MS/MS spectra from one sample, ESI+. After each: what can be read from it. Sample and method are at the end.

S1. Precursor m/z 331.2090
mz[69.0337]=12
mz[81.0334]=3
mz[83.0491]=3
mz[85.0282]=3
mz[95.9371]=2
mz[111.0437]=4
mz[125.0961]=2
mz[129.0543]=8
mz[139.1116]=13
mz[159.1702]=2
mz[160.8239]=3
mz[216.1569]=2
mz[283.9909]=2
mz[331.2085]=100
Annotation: [M+Na]+ of C15H32O6; best candidate, uncertain: PPG (5), CC(O)COC(C)COC(C)COC(C)COC(C)CO. This ion alone may not settle the call. Estimated probability 0.70. Elutes at 3.4 min.
Annotated peaks: 331.2085 C15H32NaO6+ precursor; 139.1116 C9H15O+; 129.0543 C6H9O3+; 125.0961 C8H13O+; 111.0437 C6H7O2+; 85.0282 C4H5O2+; 83.0491 C5H7O+; 81.0334 C5H5O+; 69.0337 C4H5O+

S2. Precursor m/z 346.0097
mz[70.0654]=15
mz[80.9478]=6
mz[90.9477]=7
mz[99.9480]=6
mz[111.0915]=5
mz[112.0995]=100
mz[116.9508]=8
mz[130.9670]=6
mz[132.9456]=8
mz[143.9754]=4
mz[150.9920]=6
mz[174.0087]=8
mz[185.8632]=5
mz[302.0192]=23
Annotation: Mass differences fit CO2 to 302.0192. Small ions: 70.0654 C4H8N+. Commonly read as 70.0654 (proline immonium), though other structures fit. Elutes at 3.6 min.

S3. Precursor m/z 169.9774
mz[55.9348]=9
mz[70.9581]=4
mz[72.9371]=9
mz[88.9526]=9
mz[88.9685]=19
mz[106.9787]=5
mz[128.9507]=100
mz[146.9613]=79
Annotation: Likely inorganic or metal-containing ion. Estimated probability 0.80. Elutes at 3.6 min.

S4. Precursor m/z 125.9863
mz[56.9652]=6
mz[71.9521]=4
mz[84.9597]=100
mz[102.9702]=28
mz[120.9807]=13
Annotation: Probably not a sample metabolite as such: calcium adduct ion, CaC3H4NO2+. Estimated probability 0.65. Elutes at 3.5 min.

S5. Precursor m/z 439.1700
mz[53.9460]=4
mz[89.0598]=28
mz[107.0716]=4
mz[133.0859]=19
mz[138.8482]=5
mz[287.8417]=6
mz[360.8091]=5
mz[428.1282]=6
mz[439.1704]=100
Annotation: Small ions: 133.0859 C6H13O3+, 89.0598 C4H9O2+. Commonly read as 133.0859 (polyethylene glycol unit), 89.0598 (polyethylene glycol unit), though other structures fit. Elutes at 3.4 min.

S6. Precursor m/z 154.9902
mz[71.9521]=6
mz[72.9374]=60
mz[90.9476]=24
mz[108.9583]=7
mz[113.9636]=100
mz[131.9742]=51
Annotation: Likely inorganic or metal-containing ion. Estimated probability 0.80. Elutes at 3.5 min.

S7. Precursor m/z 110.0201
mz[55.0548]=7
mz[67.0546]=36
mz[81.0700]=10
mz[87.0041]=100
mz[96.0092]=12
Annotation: Probably not a sample metabolite as such: magnesium adduct ion, MgC2H4N3O+. This scan alone may not settle the call. Estimated probability 0.90. Elutes at 3.6 min.

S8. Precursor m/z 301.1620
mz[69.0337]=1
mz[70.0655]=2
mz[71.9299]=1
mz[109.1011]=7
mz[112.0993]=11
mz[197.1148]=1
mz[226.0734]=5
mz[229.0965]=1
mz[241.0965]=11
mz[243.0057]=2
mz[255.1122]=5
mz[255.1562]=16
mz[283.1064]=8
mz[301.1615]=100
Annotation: Mass differences fit CH2O2 to 255.1562. Small ions: 109.1011 C8H13+, 70.0655 C4H8N+, 69.0337 C4H5O+. Commonly read as 70.0655 (proline immonium), though other structures fit. Elutes at 3.5 min.

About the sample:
Organism: Homo sapiens
Instrument: Q Exactive
Clinical group: sleep deprivation
Sampling clock time: 5:20
Time: Visit1
Material: blood plasma
Method: C18 positive mode Q Exactive
Extract: methanol-water (4:1)
Title: ONR Primary - Human-Plasma
